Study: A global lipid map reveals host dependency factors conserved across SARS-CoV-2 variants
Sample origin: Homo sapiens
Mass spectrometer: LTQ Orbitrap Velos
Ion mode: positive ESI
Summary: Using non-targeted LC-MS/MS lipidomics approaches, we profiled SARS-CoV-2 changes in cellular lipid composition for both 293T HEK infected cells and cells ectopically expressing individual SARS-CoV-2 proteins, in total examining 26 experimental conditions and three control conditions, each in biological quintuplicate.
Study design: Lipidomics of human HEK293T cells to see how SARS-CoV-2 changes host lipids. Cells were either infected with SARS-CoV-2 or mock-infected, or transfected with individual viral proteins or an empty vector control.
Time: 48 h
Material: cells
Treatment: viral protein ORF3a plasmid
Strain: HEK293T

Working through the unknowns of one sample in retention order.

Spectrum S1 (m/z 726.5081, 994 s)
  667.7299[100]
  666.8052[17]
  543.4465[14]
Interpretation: Best ion formula, uncertain: C38H74NNaO8P+. This scan alone may not settle the call. Some main peaks are unassigned, so the spectrum may be mixed.

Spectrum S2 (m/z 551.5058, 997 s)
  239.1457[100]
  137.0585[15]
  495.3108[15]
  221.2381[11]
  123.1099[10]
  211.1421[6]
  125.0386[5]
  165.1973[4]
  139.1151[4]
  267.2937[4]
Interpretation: The ion is C35H67O4+. This scan alone may not settle the call.

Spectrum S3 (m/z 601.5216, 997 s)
  313.2755[100] [C19H37O3+]
  601.5238[70] [precursor]
  95.0861[52] [C7H11+]
  93.0704[37] [C7H9+]
  121.1019[32] [C9H13+]
  109.1017[24] [C8H13+]
  107.0861[22] [C8H11+]
  135.1178[21] [C10H15+]
  123.1175[18] [C9H15+]
  205.1962[17] [C15H25+]
  341.3067[14] [C21H41O3+]
  97.1018[14] [C7H13+]
  239.2376[13] [C16H31O+]
  367.2836[11]
  271.2443[10] [C20H31+]
  131.0862[9] [C10H11+]
  159.1176[9] [C12H15+]
  149.1340[9] [C11H17+]
  137.1329[8] [C10H17+]
  91.0555[7] [C7H7+]
  119.0869[7] [C9H11+]
  111.1178[7] [C8H15+]
Interpretation: Best ion formula, uncertain: C39H69O4+.

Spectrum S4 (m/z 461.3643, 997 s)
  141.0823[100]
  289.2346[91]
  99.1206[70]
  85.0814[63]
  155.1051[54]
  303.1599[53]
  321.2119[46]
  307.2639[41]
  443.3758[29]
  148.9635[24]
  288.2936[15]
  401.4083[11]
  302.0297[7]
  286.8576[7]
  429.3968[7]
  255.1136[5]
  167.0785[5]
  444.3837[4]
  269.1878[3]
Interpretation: Best ion formula, uncertain: C29H49O4+. Some main peaks are unassigned, so the spectrum may be mixed.

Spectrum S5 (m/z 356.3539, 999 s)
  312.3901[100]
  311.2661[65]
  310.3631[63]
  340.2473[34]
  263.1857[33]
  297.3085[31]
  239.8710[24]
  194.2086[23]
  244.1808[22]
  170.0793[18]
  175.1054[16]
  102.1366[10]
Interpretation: The ion is C22H46NO2+.

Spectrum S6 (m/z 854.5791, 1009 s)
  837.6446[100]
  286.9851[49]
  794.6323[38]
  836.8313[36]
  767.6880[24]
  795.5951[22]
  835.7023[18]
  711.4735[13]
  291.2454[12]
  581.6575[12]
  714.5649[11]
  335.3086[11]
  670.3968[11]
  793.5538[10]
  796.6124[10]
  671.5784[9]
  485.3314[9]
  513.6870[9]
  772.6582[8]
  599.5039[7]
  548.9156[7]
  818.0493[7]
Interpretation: Best ion formula, uncertain: C43H85NO13P+. Some main peaks are unassigned, so the spectrum may be mixed.

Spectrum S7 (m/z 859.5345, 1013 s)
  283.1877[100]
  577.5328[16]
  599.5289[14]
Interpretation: Best ion formula, uncertain: C43H81NaO13P+. This scan alone may not settle the call.

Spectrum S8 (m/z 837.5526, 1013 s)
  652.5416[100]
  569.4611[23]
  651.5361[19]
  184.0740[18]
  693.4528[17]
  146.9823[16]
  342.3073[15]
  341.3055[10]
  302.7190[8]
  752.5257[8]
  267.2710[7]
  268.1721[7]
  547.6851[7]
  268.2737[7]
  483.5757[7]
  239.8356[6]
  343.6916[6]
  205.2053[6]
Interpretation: Best ion formula, uncertain: C46H79NO10P+. What was isolated is the M+1 isotope of that ion.
